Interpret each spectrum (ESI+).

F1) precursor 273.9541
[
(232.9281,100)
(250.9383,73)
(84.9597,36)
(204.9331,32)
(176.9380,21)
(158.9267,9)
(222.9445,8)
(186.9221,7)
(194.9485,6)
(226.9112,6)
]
Likely inorganic or metal-containing ion. Elutes at 74 s.

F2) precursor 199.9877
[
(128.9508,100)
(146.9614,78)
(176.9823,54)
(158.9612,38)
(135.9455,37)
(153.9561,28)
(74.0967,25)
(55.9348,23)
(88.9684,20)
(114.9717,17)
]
Likely inorganic or metal-containing ion. Elutes at 68 s.

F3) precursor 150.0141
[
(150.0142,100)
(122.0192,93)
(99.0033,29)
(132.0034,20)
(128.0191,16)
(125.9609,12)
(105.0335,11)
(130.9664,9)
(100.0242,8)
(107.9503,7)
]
Neutral losses: H2O to 132.0034, CO to 122.0192. Elutes at 77 s.

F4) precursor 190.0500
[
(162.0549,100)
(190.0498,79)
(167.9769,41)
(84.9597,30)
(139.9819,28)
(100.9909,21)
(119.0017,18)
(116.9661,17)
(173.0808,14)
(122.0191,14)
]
Likely Kynurenic acid, O=C(O)c1cc(=O)c2ccccc2[nH]1 (C10H7NO3, [M+H]+). Elutes at 72 s.

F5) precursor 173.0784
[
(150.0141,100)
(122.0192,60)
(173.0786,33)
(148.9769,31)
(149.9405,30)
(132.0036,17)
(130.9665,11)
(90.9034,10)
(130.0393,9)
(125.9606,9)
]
Ion formula probably C6H14NaO4+. The call may need more than this one scan. Some main peaks are unassigned, so the spectrum may be mixed. Elutes at 87 s.

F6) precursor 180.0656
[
(163.0389,100) = C9H7O3+ (loss of NH3)
(111.9683,29)
(129.9792,16)
(174.9855,11)
(85.0284,8) = C4H5O2+ (loss of C5H5NO)
(157.9736,8)
(84.9598,7)
(164.0425,3)
(139.9826,3)
(180.0656,3) = C9H10NO3+ precursor
]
Composition C9H10NO3+; not identified further. This scan alone may not settle the call. Elutes at 74 s.
Structure candidates, most likely first: 2-[2-formyl-5-(hydroxymethyl)pyrrol-1-yl]propanoic acid, CC(C(=O)O)n1c(C=O)ccc1CO as [M+H-H2O]+ (in silico) 7% | CC1C(=O)OCc2ccc(C=O)n21 as [M+H]+ 3% | not listed 90%

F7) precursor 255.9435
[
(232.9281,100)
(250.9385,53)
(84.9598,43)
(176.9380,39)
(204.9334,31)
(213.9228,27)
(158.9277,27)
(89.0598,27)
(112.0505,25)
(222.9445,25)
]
Likely inorganic or metal-containing ion. Elutes at 78 s.

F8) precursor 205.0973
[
(188.0706,100) = C11H10NO2+ (loss of NH3)
(60.0448,87) = C2H6NO+
(146.0600,73) = C9H8NO+ (loss of C2H5NO)
(163.9396,38)
(181.9507,34)
(128.9508,23)
(85.0284,19) = C4H5O2+
(146.0267,12)
(146.9611,9)
(90.9476,9)
]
Likely Tryptophan, NC(Cc1c[nH]c2ccccc12)C(=O)O (C11H12N2O2, [M+H]+). Class: Indoles and derivatives. This scan alone may not settle the call. Elutes at 81 s.
Structure candidates for C11H12N2O2 [M+H]+, most likely first: Tryptophan, NC(Cc1c[nH]c2ccccc12)C(=O)O 79% | not listed 21%

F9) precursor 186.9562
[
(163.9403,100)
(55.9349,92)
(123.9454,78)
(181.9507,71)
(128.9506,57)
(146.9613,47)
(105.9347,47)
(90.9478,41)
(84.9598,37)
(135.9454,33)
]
Likely inorganic or metal-containing ion. Elutes at 70 s.

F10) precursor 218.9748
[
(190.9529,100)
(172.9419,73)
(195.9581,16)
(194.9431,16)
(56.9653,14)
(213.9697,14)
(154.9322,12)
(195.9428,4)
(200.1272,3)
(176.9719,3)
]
Likely inorganic or metal-containing ion. Elutes at 73 s.

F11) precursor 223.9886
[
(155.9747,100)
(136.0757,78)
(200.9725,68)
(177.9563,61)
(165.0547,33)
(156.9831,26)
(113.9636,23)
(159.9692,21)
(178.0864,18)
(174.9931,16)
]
Likely inorganic or metal-containing ion. Elutes at 69 s.

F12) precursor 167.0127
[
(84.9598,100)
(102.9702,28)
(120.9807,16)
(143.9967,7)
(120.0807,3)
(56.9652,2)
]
Likely inorganic or metal-containing ion. Elutes at 72 s.

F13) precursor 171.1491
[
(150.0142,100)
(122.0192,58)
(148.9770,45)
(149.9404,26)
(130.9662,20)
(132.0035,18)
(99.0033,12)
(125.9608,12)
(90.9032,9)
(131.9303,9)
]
Ion formula probably C9H19N2O+. This scan alone may not settle the call. Some main peaks are unassigned, so the spectrum may be mixed. Elutes at 78 s.

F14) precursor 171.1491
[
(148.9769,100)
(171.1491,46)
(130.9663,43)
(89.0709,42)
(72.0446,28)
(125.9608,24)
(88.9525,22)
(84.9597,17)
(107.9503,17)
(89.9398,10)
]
Ion formula probably C9H19N2O+. Some main peaks are unassigned, so the spectrum may be mixed. Elutes at 69 s.

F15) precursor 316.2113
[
(316.2109,100) = C16H30NO5+ precursor
(216.1227,81) = C10H18NO4+
(149.0602,43) = C9H9O2+
(176.0918,30) = C7H14NO4+
(159.0652,29) = C7H11O4+
(150.0635,10)
(232.9281,7)
(272.9937,6)
(115.0388,6) = C5H7O3+
(123.1170,6) = C9H15+
]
Tentatively COC(=O)CCC(=O)OCCN1C(C)(C)CC(O)CC1(C)C or a related isomer (C16H29NO5, [M+H]+). Elutes at 77 s.
Structure candidates for C16H29NO5 [M+H]+, most likely first: COC(=O)CCC(=O)OCCN1C(C)(C)CC(O)CC1(C)C 41% | C=C(CC(=O)OC)OOCCN1C(C)(C)CC(O)CC1(C)C 7% | COC(=O)CCC(=O)OCCN1C(C)(C)CCC(O)C1(C)C 5% | not listed 47%

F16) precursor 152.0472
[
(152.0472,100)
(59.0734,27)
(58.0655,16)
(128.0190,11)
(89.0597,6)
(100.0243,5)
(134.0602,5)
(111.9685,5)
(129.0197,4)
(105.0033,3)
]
Small ions: 89.0597 C4H9O2+, 58.0655 C3H8N+. Elutes at 76 s.

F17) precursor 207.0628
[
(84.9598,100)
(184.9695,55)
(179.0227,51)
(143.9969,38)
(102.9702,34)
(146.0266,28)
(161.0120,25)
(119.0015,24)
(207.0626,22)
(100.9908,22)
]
Composition C9H12NaO4+; not identified further. Another ion of the same compound would help confirm this. Some main peaks are unassigned, so the spectrum may be mixed. Elutes at 88 s.

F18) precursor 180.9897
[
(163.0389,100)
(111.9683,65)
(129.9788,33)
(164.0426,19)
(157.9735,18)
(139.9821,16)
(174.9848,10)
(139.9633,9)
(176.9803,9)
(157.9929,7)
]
Likely inorganic or metal-containing ion. Elutes at 75 s.

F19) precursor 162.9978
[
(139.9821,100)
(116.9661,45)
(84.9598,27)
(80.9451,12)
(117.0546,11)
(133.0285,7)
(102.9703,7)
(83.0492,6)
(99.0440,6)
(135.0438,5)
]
No confident match or formula. Elutes at 81 s.

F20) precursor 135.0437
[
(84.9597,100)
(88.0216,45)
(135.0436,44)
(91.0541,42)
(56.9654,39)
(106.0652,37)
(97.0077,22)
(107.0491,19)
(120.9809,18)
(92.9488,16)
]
Ion formula probably C8H7O2+. Elutes at 81 s.

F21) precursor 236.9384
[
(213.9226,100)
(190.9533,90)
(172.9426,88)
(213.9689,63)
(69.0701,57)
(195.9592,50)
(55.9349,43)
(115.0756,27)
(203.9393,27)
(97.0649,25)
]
Likely inorganic or metal-containing ion. Elutes at 70 s.

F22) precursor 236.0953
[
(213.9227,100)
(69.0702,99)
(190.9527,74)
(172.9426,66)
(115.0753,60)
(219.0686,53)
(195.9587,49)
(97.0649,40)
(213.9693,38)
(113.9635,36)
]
Ion formula probably C9H18NO4S+. The call may need more than this one scan. Some main peaks are unassigned, so the spectrum may be mixed. Elutes at 70 s.

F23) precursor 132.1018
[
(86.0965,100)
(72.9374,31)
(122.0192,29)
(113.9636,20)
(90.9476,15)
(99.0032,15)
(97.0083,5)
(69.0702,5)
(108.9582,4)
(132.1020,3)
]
Ion C6H14NO2+, likely [M+H]+ of C6H13NO2; structure open. Elutes at 75 s.

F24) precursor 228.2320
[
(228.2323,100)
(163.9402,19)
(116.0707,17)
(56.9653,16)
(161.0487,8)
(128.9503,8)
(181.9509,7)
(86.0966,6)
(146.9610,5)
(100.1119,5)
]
Ion formula probably C14H30NO+. This scan alone may not settle the call. Elutes at 74 s.

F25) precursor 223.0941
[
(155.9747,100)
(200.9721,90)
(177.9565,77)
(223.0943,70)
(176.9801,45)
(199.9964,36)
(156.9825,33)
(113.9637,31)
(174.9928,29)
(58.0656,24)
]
Ion formula probably C10H16NaO4+. Another ion of the same compound would help confirm this. Some main peaks are unassigned, so the spectrum may be mixed. Elutes at 89 s.

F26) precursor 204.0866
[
(60.0448,100) = C2H6NO+
(85.0284,22) = C4H5O2+
(163.9404,19)
(139.9822,17)
(128.9507,16)
(163.0023,16)
(188.0708,15)
(181.9506,15)
(84.9598,13)
(204.0863,12) = C8H14NO5+ precursor
]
Ion formula probably C8H14NO5+. The call may need more than this one scan. Elutes at 87 s.
Structure candidates, most likely first: N-Acetyl-glucopyranosylamine, CC(=O)NC1OC(CO)C(O)C(O)C1O as [M+H-H2O]+ 7% | CC(=O)NC1=CC(O)C(O)C(CO)O1 as [M+H]+ 4% | not listed 89%

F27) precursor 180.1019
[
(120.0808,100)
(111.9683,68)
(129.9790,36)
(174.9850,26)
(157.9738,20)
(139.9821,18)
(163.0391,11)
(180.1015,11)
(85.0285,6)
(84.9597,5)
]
Likely Methyl l-phenylalaninate, COC(=O)C(N)Cc1ccccc1 (C10H13NO2, [M+H]+). Some main peaks are unassigned, so the spectrum may be mixed. Elutes at 85 s.

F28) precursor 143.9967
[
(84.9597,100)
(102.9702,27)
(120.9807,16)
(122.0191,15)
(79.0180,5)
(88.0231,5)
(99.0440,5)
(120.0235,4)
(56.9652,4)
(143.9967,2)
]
Likely inorganic or metal-containing ion. Elutes at 71 s.

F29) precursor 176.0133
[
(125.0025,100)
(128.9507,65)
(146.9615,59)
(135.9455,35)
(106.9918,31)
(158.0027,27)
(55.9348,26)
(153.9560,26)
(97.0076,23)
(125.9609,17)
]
Neutral losses: H2O to 158.0027. Elutes at 81 s.

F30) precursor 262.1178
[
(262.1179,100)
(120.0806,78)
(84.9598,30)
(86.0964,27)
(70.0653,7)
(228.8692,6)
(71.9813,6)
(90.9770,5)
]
Small ions: 120.0806 C8H10N+, 86.0964 C5H12N+, 70.0653 C4H8N+. Elutes at 79 s.

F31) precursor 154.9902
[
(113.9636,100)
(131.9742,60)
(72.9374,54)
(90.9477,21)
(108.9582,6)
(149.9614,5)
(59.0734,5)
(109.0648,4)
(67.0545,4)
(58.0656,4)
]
Likely inorganic or metal-containing ion. Elutes at 71 s.

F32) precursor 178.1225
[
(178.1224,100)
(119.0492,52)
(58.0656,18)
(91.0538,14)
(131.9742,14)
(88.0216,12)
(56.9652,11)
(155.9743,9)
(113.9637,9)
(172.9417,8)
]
Composition C11H16NO+; not identified further. Elutes at 72 s.

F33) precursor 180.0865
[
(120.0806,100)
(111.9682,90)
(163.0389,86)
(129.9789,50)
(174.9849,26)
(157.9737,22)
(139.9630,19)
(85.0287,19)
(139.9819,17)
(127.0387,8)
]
Ion formula probably C6H14NO5+. The call may need more than this one scan. Some main peaks are unassigned, so the spectrum may be mixed. Elutes at 83 s.

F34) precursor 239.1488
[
(89.0596,100) = C4H9O2+
(133.0862,38) = C6H13O3+
(84.9599,12)
(234.9613,8)
(71.0857,8) = C5H11+
(109.0495,8) = C3H9O4+
(57.0704,7) = C4H9+
(79.9026,6)
(229.9612,6)
(109.0647,6) = C7H9O+
]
Tentatively pentaethylene glycol, OCCOCCOCCOCCOCCO (C10H22O6, [M+H]+). Elutes at 81 s.
Structure candidates for C10H22O6 [M+H]+, most likely first: pentaethylene glycol, OCCOCCOCCOCCOCCO 70% | not listed 30%
